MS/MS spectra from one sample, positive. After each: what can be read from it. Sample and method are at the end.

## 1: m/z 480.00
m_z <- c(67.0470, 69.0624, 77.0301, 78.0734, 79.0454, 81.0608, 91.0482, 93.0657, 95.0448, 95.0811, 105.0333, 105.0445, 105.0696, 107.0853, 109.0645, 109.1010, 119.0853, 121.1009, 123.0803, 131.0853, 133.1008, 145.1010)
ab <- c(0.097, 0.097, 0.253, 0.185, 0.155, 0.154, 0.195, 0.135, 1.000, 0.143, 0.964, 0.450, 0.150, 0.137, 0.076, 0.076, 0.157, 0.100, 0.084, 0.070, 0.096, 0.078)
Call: By mass alone: 145.1010 C11H13+, 133.1008 C10H13+, 131.0853 C10H11+, 123.0803 C8H11O+, 121.1009 C9H13+, 119.0853 C9H11+, 109.1010 C8H13+, 109.0645 C7H9O+, 107.0853 C8H11+, 105.0696 C8H9+, 105.0445 C6H5N2+, 105.0333 C7H5O+. Often a marker: 105.0333 (benzoyl); isomers are possible. Retention time: 912 s.

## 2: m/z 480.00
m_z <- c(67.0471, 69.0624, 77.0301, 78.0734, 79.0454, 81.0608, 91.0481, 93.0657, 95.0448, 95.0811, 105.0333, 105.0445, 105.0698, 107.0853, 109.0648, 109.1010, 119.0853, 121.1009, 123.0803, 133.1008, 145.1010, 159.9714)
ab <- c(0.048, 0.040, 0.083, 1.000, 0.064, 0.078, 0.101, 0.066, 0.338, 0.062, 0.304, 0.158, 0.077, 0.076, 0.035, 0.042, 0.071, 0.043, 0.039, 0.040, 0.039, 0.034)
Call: By mass alone: 119.0853 C9H11+, 107.0853 C8H11+, 105.0698 C8H9+, 105.0445 C6H5N2+, 105.0333 C7H5O+. Often a marker: 105.0333 (benzoyl); isomers are possible. Retention time: 913 s.

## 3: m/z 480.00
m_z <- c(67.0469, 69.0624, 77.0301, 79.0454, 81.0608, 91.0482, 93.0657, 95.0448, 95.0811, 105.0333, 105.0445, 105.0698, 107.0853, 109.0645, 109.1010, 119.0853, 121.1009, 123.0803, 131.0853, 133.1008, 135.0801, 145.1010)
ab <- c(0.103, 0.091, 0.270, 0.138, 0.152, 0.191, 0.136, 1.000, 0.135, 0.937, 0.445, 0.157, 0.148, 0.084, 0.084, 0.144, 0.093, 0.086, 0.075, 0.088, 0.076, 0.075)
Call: By mass alone: 145.1010 C11H13+, 135.0801 C9H11O+, 133.1008 C10H13+, 131.0853 C10H11+, 123.0803 C8H11O+, 121.1009 C9H13+, 119.0853 C9H11+, 109.1010 C8H13+, 109.0645 C7H9O+, 107.0853 C8H11+, 105.0698 C8H9+, 105.0445 C6H5N2+, 105.0333 C7H5O+. Often a marker: 105.0333 (benzoyl); isomers are possible. Retention time: 910 s.

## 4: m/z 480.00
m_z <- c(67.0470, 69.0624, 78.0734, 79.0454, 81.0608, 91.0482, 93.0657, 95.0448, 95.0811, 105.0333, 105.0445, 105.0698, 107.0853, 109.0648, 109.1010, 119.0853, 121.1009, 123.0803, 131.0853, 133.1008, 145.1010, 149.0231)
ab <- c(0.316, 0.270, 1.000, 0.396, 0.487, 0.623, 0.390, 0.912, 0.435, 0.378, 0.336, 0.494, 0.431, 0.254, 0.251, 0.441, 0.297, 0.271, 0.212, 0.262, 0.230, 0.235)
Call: By mass alone: 149.0231 C8H5O3+, 145.1010 C11H13+, 133.1008 C10H13+, 131.0853 C10H11+, 123.0803 C8H11O+, 121.1009 C9H13+, 119.0853 C9H11+, 109.1010 C8H13+, 109.0648 C7H9O+, 107.0853 C8H11+, 105.0698 C8H9+, 105.0445 C6H5N2+, 105.0333 C7H5O+. Often a marker: 149.0231 (phthalate), 105.0333 (benzoyl); isomers are possible. Retention time: 917 s.

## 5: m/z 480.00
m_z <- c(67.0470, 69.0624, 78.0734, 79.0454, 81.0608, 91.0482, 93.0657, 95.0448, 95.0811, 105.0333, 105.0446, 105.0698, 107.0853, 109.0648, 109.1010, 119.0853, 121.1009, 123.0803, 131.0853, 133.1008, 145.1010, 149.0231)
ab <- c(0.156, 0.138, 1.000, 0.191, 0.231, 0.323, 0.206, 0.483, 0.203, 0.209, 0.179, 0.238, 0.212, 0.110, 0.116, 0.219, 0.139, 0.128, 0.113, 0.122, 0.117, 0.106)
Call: By mass alone: 149.0231 C8H5O3+, 145.1010 C11H13+, 133.1008 C10H13+, 131.0853 C10H11+, 123.0803 C8H11O+, 121.1009 C9H13+, 119.0853 C9H11+, 109.1010 C8H13+, 109.0648 C7H9O+, 107.0853 C8H11+, 105.0698 C8H9+, 105.0446 C6H5N2+, 105.0333 C7H5O+. Often a marker: 105.0333 (benzoyl); isomers are possible. Retention time: 917 s.

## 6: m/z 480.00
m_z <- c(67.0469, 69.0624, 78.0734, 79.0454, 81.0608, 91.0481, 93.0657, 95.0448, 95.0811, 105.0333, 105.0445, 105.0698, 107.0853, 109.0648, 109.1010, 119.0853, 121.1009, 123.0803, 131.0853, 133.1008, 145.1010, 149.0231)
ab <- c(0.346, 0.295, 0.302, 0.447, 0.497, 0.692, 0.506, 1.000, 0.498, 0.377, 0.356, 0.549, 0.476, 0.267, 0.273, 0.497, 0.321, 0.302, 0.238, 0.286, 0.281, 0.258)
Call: By mass alone: 149.0231 C8H5O3+, 145.1010 C11H13+, 131.0853 C10H11+, 123.0803 C8H11O+, 121.1009 C9H13+, 119.0853 C9H11+, 109.1010 C8H13+, 109.0648 C7H9O+, 107.0853 C8H11+, 105.0698 C8H9+, 105.0445 C6H5N2+, 105.0333 C7H5O+. Often a marker: 149.0231 (phthalate), 105.0333 (benzoyl); isomers are possible. Retention time: 918 s.

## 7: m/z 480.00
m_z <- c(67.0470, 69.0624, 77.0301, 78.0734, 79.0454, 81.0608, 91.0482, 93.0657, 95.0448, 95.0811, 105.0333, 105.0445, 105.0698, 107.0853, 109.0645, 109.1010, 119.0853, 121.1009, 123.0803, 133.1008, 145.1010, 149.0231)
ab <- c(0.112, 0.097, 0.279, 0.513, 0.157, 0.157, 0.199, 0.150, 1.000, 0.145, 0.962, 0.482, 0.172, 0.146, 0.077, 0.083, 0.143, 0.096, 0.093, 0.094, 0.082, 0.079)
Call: By mass alone: 149.0231 C8H5O3+, 145.1010 C11H13+, 133.1008 C10H13+, 123.0803 C8H11O+, 121.1009 C9H13+, 119.0853 C9H11+, 109.1010 C8H13+, 109.0645 C7H9O+, 107.0853 C8H11+, 105.0698 C8H9+, 105.0445 C6H5N2+, 105.0333 C7H5O+. Often a marker: 105.0333 (benzoyl); isomers are possible. Retention time: 912 s.

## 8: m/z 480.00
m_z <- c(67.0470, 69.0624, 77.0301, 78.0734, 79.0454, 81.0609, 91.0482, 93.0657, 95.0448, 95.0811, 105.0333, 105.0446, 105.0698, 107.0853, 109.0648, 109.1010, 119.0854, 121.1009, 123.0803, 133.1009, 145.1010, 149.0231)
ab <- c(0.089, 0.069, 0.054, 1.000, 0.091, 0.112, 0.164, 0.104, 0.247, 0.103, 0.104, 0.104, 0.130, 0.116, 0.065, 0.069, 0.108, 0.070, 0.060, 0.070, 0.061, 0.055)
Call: By mass alone: 149.0231 C8H5O3+, 145.1010 C11H13+, 133.1009 C10H13+, 123.0803 C8H11O+, 121.1009 C9H13+, 119.0854 C9H11+, 109.1010 C8H13+, 109.0648 C7H9O+, 107.0853 C8H11+, 105.0698 C8H9+, 105.0446 C6H5N2+, 105.0333 C7H5O+. Retention time: 916 s.

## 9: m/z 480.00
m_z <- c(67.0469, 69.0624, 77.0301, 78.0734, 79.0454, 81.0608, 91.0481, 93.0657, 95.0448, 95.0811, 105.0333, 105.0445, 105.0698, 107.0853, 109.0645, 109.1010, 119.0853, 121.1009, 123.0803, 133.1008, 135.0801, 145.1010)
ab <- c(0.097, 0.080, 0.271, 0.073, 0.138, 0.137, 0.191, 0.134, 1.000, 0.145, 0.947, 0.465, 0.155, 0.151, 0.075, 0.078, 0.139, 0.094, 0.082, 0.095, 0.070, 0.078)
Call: By mass alone: 145.1010 C11H13+, 135.0801 C9H11O+, 123.0803 C8H11O+, 121.1009 C9H13+, 119.0853 C9H11+, 109.1010 C8H13+, 109.0645 C7H9O+, 107.0853 C8H11+, 105.0698 C8H9+, 105.0445 C6H5N2+, 105.0333 C7H5O+. Often a marker: 105.0333 (benzoyl); isomers are possible. Retention time: 911 s.

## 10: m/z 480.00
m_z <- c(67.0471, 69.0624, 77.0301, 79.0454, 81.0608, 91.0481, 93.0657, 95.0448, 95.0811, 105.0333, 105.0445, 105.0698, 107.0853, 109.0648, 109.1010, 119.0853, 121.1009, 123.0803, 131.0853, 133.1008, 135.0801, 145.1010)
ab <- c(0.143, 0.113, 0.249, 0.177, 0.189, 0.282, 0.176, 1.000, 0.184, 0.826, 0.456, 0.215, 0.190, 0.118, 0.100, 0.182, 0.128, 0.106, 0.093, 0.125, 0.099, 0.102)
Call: By mass alone: 145.1010 C11H13+, 135.0801 C9H11O+, 131.0853 C10H11+, 123.0803 C8H11O+, 121.1009 C9H13+, 119.0853 C9H11+, 109.1010 C8H13+, 109.0648 C7H9O+, 107.0853 C8H11+, 105.0698 C8H9+, 105.0445 C6H5N2+, 105.0333 C7H5O+. Often a marker: 105.0333 (benzoyl); isomers are possible. Retention time: 909 s.

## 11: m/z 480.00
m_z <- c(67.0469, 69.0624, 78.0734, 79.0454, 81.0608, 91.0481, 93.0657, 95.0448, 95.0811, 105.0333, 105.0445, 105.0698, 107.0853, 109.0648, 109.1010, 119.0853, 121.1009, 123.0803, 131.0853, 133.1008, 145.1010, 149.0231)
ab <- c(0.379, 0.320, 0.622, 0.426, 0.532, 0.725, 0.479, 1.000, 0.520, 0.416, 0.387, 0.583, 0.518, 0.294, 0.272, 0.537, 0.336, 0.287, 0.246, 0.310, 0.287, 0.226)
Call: By mass alone: 149.0231 C8H5O3+, 145.1010 C11H13+, 131.0853 C10H11+, 123.0803 C8H11O+, 121.1009 C9H13+, 119.0853 C9H11+, 109.1010 C8H13+, 109.0648 C7H9O+, 107.0853 C8H11+, 105.0698 C8H9+, 105.0445 C6H5N2+, 105.0333 C7H5O+. Often a marker: 149.0231 (phthalate), 105.0333 (benzoyl); isomers are possible. Retention time: 918 s.

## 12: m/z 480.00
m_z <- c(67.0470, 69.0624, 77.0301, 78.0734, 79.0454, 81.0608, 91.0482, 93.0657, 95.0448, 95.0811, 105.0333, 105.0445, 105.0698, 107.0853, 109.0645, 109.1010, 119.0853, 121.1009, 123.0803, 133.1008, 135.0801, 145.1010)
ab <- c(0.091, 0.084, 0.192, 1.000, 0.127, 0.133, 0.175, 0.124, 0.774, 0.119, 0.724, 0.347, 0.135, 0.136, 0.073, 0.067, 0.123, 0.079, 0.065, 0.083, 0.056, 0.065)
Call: By mass alone: 145.1010 C11H13+, 135.0801 C9H11O+, 133.1008 C10H13+, 123.0803 C8H11O+, 121.1009 C9H13+, 119.0853 C9H11+, 109.1010 C8H13+, 109.0645 C7H9O+, 107.0853 C8H11+, 105.0698 C8H9+, 105.0445 C6H5N2+, 105.0333 C7H5O+. Often a marker: 105.0333 (benzoyl); isomers are possible. Retention time: 913 s.

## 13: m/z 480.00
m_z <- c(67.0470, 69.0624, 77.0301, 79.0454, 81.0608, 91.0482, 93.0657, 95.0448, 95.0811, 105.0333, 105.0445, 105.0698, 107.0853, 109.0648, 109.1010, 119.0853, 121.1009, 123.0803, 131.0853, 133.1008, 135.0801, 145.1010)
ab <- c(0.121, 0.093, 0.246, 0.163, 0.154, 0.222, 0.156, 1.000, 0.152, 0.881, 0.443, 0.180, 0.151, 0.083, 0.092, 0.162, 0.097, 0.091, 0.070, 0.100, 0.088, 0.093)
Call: By mass alone: 145.1010 C11H13+, 135.0801 C9H11O+, 133.1008 C10H13+, 131.0853 C10H11+, 123.0803 C8H11O+, 121.1009 C9H13+, 119.0853 C9H11+, 109.1010 C8H13+, 109.0648 C7H9O+, 107.0853 C8H11+, 105.0698 C8H9+, 105.0445 C6H5N2+, 105.0333 C7H5O+. Often a marker: 105.0333 (benzoyl); isomers are possible. Retention time: 909 s.

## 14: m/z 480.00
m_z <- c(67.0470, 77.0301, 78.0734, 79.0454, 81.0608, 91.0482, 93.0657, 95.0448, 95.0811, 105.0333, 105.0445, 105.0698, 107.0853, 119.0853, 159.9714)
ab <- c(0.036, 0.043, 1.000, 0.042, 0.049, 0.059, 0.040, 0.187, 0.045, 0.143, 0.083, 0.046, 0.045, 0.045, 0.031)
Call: By mass alone: 105.0445 C6H5N2+, 105.0333 C7H5O+. Retention time: 914 s.

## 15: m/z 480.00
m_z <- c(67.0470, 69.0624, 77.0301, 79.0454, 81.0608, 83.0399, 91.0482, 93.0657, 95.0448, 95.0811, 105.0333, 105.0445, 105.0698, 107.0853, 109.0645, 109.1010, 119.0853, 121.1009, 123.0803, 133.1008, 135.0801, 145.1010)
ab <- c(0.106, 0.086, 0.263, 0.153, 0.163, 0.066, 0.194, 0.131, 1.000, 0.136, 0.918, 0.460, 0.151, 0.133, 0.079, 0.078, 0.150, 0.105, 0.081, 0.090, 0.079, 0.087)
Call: By mass alone: 145.1010 C11H13+, 135.0801 C9H11O+, 133.1008 C10H13+, 123.0803 C8H11O+, 121.1009 C9H13+, 119.0853 C9H11+, 109.1010 C8H13+, 109.0645 C7H9O+, 107.0853 C8H11+, 105.0698 C8H9+, 105.0445 C6H5N2+, 105.0333 C7H5O+. Often a marker: 105.0333 (benzoyl); isomers are possible. Retention time: 910 s.

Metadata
Study organism: Water
Run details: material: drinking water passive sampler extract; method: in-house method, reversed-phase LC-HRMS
Tags: Network
